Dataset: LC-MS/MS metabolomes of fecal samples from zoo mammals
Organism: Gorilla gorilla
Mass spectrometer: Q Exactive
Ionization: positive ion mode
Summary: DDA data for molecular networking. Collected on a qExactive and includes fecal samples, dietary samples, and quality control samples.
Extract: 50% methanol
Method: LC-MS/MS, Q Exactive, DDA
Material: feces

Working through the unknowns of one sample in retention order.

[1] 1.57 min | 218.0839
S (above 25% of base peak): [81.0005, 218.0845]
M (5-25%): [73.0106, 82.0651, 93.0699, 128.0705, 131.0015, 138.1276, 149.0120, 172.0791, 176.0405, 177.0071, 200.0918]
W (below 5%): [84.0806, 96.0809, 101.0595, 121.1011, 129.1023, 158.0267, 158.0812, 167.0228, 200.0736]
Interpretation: C9H16NO3S+; most likely C9H15NO3S as [M+H]+. No structure assigned.
Peaks:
m/z 73.0106 C3H5S+
m/z 81.0005 CH5O2S+
m/z 82.0651 C5H8N+
m/z 84.0806 C5H10N+
m/z 93.0699 C7H9+
m/z 96.0809 C6H10N+
m/z 101.0595 C5H9O2+
m/z 121.1011 C9H13+ (H3NO3S lost)
m/z 128.0705 C6H10NO2+ (C3H6OS lost)
m/z 138.1276 C9H16N+ (SO3 lost)
m/z 158.0267 C6H8NO2S+ (C3H8O lost)
m/z 158.0812 C7H12NO3+ (C2H4S lost)
m/z 172.0791 C8H14NOS+ (CH2O2 lost)
m/z 200.0736 C9H14NO2S+ (H2O lost)
m/z 218.0845 C9H16NO3S+ precursor

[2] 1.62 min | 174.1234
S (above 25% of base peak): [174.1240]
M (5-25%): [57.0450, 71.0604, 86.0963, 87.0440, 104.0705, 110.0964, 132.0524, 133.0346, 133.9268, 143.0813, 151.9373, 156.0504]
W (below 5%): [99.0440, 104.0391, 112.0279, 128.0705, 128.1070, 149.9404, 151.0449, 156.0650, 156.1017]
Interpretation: C7H16N3O2+; most likely C7H15N3O2 as [M+H]+. No structure assigned.

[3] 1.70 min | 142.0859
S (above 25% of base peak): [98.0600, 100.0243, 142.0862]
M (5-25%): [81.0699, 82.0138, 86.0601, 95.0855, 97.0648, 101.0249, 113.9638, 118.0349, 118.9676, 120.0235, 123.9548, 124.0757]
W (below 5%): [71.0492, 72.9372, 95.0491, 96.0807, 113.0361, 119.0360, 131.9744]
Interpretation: Best ion formula, uncertain: C7H12NO2+.

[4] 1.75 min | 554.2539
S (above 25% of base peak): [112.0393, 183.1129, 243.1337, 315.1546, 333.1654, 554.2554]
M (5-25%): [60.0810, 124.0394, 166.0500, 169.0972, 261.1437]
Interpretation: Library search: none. Formula candidates: C22H40N3O13+ (93% of fragment height). By mass alone: 169.0972 C8H13N2O2+, 124.0394 C6H6NO2+, 112.0393 C5H6NO2+, 60.0810 C3H10N+.

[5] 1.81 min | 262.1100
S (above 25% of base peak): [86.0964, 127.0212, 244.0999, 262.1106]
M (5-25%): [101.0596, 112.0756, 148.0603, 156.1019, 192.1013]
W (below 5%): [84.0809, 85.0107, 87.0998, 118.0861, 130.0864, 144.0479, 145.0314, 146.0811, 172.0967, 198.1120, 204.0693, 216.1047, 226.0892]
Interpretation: Composition C11H20NO4S+; not identified further. A better scan would help confirm this.
Peaks:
m/z 84.0809 C5H10N+
m/z 85.0107 C4H5S+
m/z 86.0964 C5H12N+
m/z 101.0596 C5H9O2+
m/z 112.0756 C6H10NO+
m/z 118.0861 C5H12NO2+
m/z 127.0212 C6H7OS+
m/z 130.0864 C6H12NO2+
m/z 144.0479 C6H10NOS+
m/z 145.0314 C6H9O2S+
m/z 146.0811 C6H12NO3+
m/z 148.0603 C5H10NO4+
m/z 156.1019 C8H14NO2+
m/z 172.0967 C8H14NO3+ (C3H6OS lost)
m/z 192.1013 C11H14NO2+ (H6O2S lost)
m/z 198.1120 C10H16NO3+ (CH4OS lost)
m/z 204.0693 C8H14NO3S+ (C3H6O lost)
m/z 216.1047 C10H18NO2S+ (CH2O2 lost)
m/z 226.0892 C11H16NO2S+ (2 H2O lost)
m/z 244.0999 C11H18NO3S+ (H2O lost)
m/z 262.1106 C11H20NO4S+ precursor

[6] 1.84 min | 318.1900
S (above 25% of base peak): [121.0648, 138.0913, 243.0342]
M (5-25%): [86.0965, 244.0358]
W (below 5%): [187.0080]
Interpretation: Best ion formula, uncertain: C15H28NO6+. This spectrum alone may not be enough to confirm it.
Peaks:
m/z 121.0648 C8H9O+

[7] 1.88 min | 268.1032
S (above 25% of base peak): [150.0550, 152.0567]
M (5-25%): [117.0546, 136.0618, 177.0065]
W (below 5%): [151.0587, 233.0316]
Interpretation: Tentatively 2'-Deoxyguanosine, N=c1nc(O)c2ncn(C3CC(O)C(CO)O3)c2[nH]1 or a related isomer (C10H13N5O4, [M+H]+).
Peaks:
m/z 117.0546 C5H9O3+
m/z 136.0618 C5H6N5+
m/z 150.0550 C8H8NO2+
m/z 152.0567 C5H6N5O+
Candidates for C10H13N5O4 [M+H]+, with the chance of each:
2'-Deoxyguanosine, N=c1nc(O)c2ncn(C3CC(O)C(CO)O3)c2[nH]1 38%
other 62%

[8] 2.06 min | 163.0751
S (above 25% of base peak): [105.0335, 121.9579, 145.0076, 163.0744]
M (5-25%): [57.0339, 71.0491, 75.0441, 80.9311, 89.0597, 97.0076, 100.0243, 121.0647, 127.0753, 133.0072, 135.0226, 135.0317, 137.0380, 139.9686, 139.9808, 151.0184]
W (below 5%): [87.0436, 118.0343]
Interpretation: C10H11O2+; most likely C10H10O2 as [M+H]+. No structure assigned.

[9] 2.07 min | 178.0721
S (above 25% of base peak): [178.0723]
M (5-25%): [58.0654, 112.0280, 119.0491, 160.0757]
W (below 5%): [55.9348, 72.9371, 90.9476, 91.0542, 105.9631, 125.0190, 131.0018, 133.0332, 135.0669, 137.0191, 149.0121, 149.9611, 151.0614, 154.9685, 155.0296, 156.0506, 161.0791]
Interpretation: Best ion formula, uncertain: C7H8N5O+. Another ion of the same compound would help confirm this.

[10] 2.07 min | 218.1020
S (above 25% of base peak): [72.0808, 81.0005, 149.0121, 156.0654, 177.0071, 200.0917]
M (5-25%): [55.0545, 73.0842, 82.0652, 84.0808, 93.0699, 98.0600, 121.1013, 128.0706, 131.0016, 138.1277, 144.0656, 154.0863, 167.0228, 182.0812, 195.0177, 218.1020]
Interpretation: C9H16NO5+; most likely C9H15NO5 as [M+H]+. No structure assigned.
Peaks:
m/z 55.0545 C4H7+
m/z 72.0808 C4H10N+
m/z 82.0652 C5H8N+
m/z 84.0808 C5H10N+
m/z 93.0699 C7H9+
m/z 98.0600 C5H8NO+
m/z 128.0706 C6H10NO2+ (C3H6O3 lost)
m/z 144.0656 C6H10NO3+ (C3H6O2 lost)
m/z 154.0863 C8H12NO2+ (CH2O2 + H2O lost)
m/z 156.0654 C7H10NO3+ (C2H6O2 lost)
m/z 182.0812 C9H12NO3+ (2 H2O lost)
m/z 200.0917 C9H14NO4+ (H2O lost)
m/z 218.1020 C9H16NO5+ precursor

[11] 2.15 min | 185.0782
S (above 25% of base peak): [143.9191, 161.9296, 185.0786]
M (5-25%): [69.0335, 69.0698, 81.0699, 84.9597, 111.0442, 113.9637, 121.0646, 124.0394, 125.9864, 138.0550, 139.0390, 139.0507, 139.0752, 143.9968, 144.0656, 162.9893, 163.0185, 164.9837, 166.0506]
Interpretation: Best ion formula, uncertain: C7H14NaO4+.

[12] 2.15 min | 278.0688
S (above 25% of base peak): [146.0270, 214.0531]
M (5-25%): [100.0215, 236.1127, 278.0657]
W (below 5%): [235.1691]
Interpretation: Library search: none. Formula candidates: C10H16NO6S+ (66% of fragment height). The first would be C10H15NO6S as [M+H]+. Under C10H16NO6S+: fragments: 214.0531 C9H12NO3S+, 146.0270 C5H8NO2S+, 100.0215 C4H6NS+. Mass differences fit CH2O2 + H2O to 214.0531, C5H8O4 to 146.0270.

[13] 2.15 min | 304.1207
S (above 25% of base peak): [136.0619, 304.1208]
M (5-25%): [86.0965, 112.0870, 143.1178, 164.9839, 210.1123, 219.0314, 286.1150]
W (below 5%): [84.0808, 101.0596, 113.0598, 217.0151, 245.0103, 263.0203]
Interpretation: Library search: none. No formula scored well. By mass alone: 136.0619 C5H6N5+, 113.0598 C6H9O2+, 112.0870 C5H10N3+, 101.0596 C5H9O2+, 86.0965 C5H12N+, 84.0808 C5H10N+. Possible markers: 136.0619 (protonated adenine).

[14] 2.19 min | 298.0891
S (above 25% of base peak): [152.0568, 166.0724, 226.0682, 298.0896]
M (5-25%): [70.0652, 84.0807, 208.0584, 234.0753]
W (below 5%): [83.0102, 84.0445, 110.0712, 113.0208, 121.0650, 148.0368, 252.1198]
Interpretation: C11H17NNaO7+; most likely C11H17NO7 as [M+Na]+. No structure assigned.

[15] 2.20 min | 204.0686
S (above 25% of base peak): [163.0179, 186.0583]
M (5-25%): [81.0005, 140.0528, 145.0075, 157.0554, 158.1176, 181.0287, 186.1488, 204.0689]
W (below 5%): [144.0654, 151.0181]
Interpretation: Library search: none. No formula scored well. Mass differences fit H2O to 186.0583, CH2O2 + H2O to 140.0528.
